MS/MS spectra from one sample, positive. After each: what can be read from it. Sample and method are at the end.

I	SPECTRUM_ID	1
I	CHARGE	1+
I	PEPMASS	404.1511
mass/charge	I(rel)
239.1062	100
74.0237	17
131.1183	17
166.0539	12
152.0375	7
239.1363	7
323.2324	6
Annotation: Fragments with one fitting formula: 131.1183 C6H15N2O+, 74.0237 C2H4NO2+. Elutes at 9.7 min. CE 50.

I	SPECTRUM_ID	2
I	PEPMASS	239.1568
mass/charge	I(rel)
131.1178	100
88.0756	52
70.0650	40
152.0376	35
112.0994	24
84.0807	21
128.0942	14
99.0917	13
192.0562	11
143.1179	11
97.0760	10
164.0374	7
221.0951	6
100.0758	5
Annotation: Fragments with one fitting formula: 99.0917 C5H11N2+, 97.0760 C5H9N2+, 84.0807 C5H10N+, 70.0650 C4H8N+. Possible markers: 84.0807 (lysine or pipecolate immonium), 70.0650 (proline immonium). The spectrum may be mixed. Elutes at 9.8 min. CE 50.

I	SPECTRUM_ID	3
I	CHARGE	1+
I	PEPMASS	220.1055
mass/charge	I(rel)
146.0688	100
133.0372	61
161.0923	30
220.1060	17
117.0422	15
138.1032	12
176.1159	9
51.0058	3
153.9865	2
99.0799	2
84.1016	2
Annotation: Tentatively Hercynine, C[N+](C)(C)C(Cc1cnc[nH]1)C(=O)[O-] (C9H15N3O2, [M+Na]+). Confidence 0.58. Elutes at 9.9 min. CE 50.
Ranked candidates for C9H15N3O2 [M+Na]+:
58% Hercynine, C[N+](C)(C)C(Cc1cnc[nH]1)C(=O)[O-]
42% something else
Annotated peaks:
117.0422: C5H6N2Na+
133.0372: C5H6N2NaO+ loss of C4H9NO
138.1032: C7H12N3+ loss of C2H3NaO2
146.0688: C6H9N3Na+ loss of C3H6O2
176.1159: C8H15N3Na+ loss of CO2
220.1060: precursor

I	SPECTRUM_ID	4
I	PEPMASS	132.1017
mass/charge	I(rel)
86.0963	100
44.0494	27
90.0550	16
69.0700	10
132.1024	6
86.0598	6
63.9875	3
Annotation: [M+H]+ of C6H13NO2; probably Leucine, CC(C)CC(N)C(=O)O or a near isomer. Likely class: Carboxylic acids and derivatives. Confidence 0.81. Elutes at 9.8 min. CE 50.
Ranked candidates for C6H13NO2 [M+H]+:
81% Leucine, CC(C)CC(N)C(=O)O
19% something else
Annotated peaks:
44.0494: C2H6N+ loss of C4H8O2
69.0700: C5H9+ loss of CH5NO2
86.0598: C4H8NO+ loss of C2H6O
86.0963: C5H12N+ loss of CH2O2
90.0550: C3H8NO2+ loss of C3H6
132.1024: precursor

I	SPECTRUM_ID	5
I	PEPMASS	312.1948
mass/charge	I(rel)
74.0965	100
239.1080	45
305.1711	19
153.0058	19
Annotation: Likely formula C20H25NO2 ([M+H]+, ion C20H26NO2+). This scan alone may not settle the call. Confidence 0.71. Elutes at 9.8 min. CE 50.
Ranked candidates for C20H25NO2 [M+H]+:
39% Adiphenine, CCN(CC)CCOC(=O)C(c1ccccc1)c1ccccc1
61% something else
Annotated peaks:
74.0965: C4H12N+

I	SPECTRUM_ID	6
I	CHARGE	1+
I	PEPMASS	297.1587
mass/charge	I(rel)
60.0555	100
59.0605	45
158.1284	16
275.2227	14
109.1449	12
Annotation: Tentative composition C18H21N2O2+. This scan alone may not settle the call. Elutes at 9.8 min. CE 50.

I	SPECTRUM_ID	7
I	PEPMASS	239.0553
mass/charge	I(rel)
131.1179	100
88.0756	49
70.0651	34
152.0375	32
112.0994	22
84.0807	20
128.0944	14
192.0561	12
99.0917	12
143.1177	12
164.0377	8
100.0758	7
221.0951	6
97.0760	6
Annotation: Fragments with one fitting formula: 88.0756 C4H10NO+. The spectrum may be mixed. Elutes at 9.8 min. CE 50.

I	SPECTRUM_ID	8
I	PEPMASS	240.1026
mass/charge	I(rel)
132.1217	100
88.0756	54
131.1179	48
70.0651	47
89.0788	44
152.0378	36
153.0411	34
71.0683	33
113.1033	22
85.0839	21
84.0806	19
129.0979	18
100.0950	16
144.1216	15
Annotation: Fragments with one fitting formula: 131.1179 C6H15N2O+, 88.0756 C4H10NO+, 84.0806 C5H10N+, 70.0651 C4H8N+. Possible markers: 84.0806 (lysine or pipecolate immonium), 70.0651 (proline immonium). The spectrum may be mixed. Elutes at 9.8 min. CE 50.

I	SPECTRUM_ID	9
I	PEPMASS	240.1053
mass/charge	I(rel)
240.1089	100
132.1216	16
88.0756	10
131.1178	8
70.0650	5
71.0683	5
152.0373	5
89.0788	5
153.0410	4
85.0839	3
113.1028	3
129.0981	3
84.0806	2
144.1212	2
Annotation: Fragments with one fitting formula: 88.0756 C4H10NO+, 84.0806 C5H10N+, 70.0650 C4H8N+. Possible markers: 70.0650 (proline immonium). The spectrum may be mixed. Elutes at 9.8 min. CE 50.

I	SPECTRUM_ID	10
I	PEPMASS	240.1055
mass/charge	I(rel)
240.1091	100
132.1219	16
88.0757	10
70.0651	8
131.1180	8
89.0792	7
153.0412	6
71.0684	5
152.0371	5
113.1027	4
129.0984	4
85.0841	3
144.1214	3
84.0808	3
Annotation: Fragments with one fitting formula: 88.0757 C4H10NO+, 84.0808 C5H10N+, 70.0651 C4H8N+. Possible markers: 84.0808 (lysine or pipecolate immonium), 70.0651 (proline immonium). The spectrum may be mixed. Elutes at 9.8 min. CE 50.

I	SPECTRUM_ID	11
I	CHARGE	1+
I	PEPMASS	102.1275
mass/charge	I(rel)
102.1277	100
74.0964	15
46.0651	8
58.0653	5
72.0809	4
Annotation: [M+H]+ of C6H15N, probably Triethylamine, CCN(CC)CC. Confidence 0.71. Elutes at 9.8 min. CE 50.
Ranked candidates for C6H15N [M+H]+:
71% Triethylamine, CCN(CC)CC
29% something else
Annotated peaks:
46.0651: C2H8N+ loss of C4H8
58.0653: C3H8N+ loss of C3H8
72.0809: C4H10N+ loss of C2H6
74.0964: C4H12N+ loss of C2H4
102.1277: precursor

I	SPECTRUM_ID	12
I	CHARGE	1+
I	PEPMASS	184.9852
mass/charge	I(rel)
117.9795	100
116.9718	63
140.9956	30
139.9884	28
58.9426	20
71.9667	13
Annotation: Reads as inorganic or metal-containing ion. Confidence 0.80. Elutes at 9.8 min. CE 50.

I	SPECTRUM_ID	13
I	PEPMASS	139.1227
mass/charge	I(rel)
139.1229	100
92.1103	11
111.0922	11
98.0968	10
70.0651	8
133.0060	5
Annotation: Composition C8H15N2+; not identified further. Confidence 0.99. Elutes at 9.8 min. CE 50.
Annotated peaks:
70.0651: C4H8N+ loss of C4H7N
98.0968: C6H12N+ loss of C2H3N
111.0922: C6H11N2+ loss of C2H4
139.1229: precursor

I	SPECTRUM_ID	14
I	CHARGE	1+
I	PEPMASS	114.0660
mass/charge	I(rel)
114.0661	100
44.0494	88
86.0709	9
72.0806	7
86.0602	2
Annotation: [M+H]+ of C4H7N3O, probably Creatinine, CN1CC(=O)NC1=N. Confidence 0.87. Elutes at 9.8 min. CE 50.
Ranked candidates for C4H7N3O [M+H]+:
87% Creatinine, CN1CC(=O)NC1=N
13% something else
Annotated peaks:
44.0494: C2H6N+ loss of C2H2N2O
86.0709: C3H8N3+ loss of CO
114.0661: precursor

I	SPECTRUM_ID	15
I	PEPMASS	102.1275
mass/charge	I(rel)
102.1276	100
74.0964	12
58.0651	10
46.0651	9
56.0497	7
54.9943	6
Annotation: Likely formula C6H15N ([M+H]+, ion C6H16N+). Confidence 0.88. Elutes at 9.8 min. CE 50.
Ranked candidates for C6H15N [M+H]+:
41% Triethylamine, CCN(CC)CC
20% hexylamine, CCCCCCN
7% methanidyl(pentan-2-yl)azanium, [CH2-][NH2+]C(C)CCC
32% something else
Annotated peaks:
46.0651: C2H8N+ loss of C4H8
58.0651: C3H8N+ loss of C3H8
74.0964: C4H12N+ loss of C2H4
102.1276: precursor

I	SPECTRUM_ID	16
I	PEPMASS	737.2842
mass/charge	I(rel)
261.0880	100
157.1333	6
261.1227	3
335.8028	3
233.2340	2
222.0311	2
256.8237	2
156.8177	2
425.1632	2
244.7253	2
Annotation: Formula candidates: C26H50N4O18P+ 0.63. Under C26H50N4O18P+: main product ions: 261.0880 C11H18O5P+, 157.1333 C8H17N2O+. Elutes at 9.8 min. CE 50.

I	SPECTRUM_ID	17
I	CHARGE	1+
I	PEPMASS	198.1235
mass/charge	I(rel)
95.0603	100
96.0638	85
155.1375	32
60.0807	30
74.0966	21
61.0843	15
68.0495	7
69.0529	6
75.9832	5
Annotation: Tentative composition C9H16N3O2+. Confidence 0.72. Elutes at 9.8 min. CE 50.
Ranked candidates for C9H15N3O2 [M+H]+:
43% Hercynine, C[N+](C)(C)C(Cc1cnc[nH]1)C(=O)[O-]
57% something else
Annotated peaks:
60.0807: C3H10N+
68.0495: C4H6N+
74.0966: C4H12N+
95.0603: C5H7N2+

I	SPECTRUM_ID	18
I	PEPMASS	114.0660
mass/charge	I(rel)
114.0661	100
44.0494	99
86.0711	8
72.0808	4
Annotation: [M+H]+ of C4H7N3O, probably Creatinine, CN1CC(=O)NC1=N. Likely class: Carboxylic acids and derivatives. Confidence 0.87. Elutes at 9.7 min. CE 50.
Ranked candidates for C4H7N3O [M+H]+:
87% Creatinine, CN1CC(=O)NC1=N
13% something else
Annotated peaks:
44.0494: C2H6N+ loss of C2H2N2O
86.0711: C3H8N3+ loss of CO
114.0661: precursor

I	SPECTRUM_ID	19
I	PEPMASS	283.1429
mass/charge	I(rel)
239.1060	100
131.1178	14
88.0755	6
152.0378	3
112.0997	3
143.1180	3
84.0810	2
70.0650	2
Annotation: Formula candidates: C9H23N4O4S+ 0.08. Fragments with one fitting formula: 131.1178 C6H15N2O+, 88.0755 C4H10NO+. Elutes at 9.7 min. CE 50.

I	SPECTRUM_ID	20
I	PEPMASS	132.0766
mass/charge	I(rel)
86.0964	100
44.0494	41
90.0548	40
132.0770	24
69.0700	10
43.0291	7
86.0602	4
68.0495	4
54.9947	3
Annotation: Composition C4H10N3O2+; not identified further. The spectrum may be mixed. Elutes at 9.8 min. CE 50.

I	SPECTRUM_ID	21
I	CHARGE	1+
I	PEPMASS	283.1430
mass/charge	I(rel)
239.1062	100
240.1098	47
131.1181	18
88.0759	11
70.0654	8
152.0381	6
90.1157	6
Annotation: Fragments with one fitting formula: 131.1181 C6H15N2O+, 88.0759 C4H10NO+, 70.0654 C4H8N+. Elutes at 9.8 min. CE 50.

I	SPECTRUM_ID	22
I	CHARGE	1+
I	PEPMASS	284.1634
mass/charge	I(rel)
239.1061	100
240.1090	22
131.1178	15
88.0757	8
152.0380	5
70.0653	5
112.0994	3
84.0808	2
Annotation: Formula candidates: C10H26N3O4S+ 0.61; C18H22NO2+ 0.31. If right, neutral C10H25N3O4S, [M+H]+. Under C10H26N3O4S+: assigned ions: 239.1061 C8H19N2O4S+, 152.0380 C4H10NO3S+, 131.1178 C6H15N2O+, 88.0757 C4H10NO+, 70.0653 C4H8N+. Neutral losses: C2H7N to 239.1061. Elutes at 9.8 min. CE 50.

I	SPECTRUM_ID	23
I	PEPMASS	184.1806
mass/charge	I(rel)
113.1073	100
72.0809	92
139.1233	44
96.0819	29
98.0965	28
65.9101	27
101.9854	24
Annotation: Likely formula C10H21N3 ([M+H]+, ion C10H22N3+). Confidence 0.88. Elutes at 9.8 min. CE 50.
Ranked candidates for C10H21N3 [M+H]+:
18% N'-(3,4,5,6-tetrahydro-2H-azepin-7-yl)butane-1,4-diamine, NCCCCNC1=NCCCCC1
82% something else
Annotated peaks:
72.0809: C4H10N+
98.0965: C6H12N+ loss of C4H10N2
113.1073: C6H13N2+ loss of C4H9N
139.1233: C8H15N2+ loss of C2H7N

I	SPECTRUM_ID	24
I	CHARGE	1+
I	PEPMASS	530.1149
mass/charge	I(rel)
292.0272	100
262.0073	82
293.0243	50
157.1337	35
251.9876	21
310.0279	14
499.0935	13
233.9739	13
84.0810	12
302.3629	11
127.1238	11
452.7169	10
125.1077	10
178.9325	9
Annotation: Fragments with one fitting formula: 157.1337 C8H17N2O+, 125.1077 C7H13N2+, 84.0810 C5H10N+. Elutes at 9.8 min. CE 50.

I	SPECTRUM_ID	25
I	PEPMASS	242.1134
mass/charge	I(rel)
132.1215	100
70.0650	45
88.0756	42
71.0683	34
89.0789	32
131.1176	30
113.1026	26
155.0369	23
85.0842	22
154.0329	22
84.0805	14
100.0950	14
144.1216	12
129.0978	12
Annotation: Fragments with one fitting formula: 131.1176 C6H15N2O+, 88.0756 C4H10NO+, 84.0805 C5H10N+, 70.0650 C4H8N+. Possible markers: 70.0650 (proline immonium). The spectrum may be mixed. Elutes at 9.8 min. CE 50.

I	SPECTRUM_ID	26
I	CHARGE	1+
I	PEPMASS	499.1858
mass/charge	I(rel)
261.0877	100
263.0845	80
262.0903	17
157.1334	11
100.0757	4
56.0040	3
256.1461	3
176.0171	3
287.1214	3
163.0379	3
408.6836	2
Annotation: Tentative composition C16H36N4NaO8S2+. Confidence 0.89. Elutes at 9.8 min. CE 50.
Annotated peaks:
157.1334: C8H17N2O+

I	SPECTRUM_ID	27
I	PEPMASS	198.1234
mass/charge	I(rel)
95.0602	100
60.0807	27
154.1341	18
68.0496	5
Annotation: [M+H]+ of C9H15N3O2, probably Hercynine, C[N+](C)(C)C(Cc1cnc[nH]1)C(=O)[O-]. Confidence 0.71. Elutes at 9.8 min. CE 50.
Ranked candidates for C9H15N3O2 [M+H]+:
71% Hercynine, C[N+](C)(C)C(Cc1cnc[nH]1)C(=O)[O-]
29% something else
Annotated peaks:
60.0807: C3H10N+ protonated trimethylamine
68.0496: C4H6N+
95.0602: C5H7N2+
154.1341: C8H16N3+ loss of CO2

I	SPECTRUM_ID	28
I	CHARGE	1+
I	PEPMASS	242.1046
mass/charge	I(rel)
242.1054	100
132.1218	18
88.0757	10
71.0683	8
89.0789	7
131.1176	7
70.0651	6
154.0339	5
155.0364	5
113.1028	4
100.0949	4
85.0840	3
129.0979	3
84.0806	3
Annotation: Fragments with one fitting formula: 88.0757 C4H10NO+, 84.0806 C5H10N+, 70.0651 C4H8N+. Possible markers: 84.0806 (lysine or pipecolate immonium), 70.0651 (proline immonium). Elutes at 9.8 min. CE 50.

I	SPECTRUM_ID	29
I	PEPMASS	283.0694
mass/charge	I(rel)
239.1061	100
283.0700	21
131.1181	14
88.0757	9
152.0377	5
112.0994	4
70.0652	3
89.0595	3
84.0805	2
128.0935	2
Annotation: Fragments with one fitting formula: 131.1181 C6H15N2O+, 88.0757 C4H10NO+. The spectrum may be mixed. Elutes at 9.8 min. CE 50.

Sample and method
Organism or sample type: Homo sapiens (uninfected)
MS platform: Thermo Orbitrap Exploris 240
Material: red blood cells
Time: 12 h
Health: uninfected
Dose: 41 µM
This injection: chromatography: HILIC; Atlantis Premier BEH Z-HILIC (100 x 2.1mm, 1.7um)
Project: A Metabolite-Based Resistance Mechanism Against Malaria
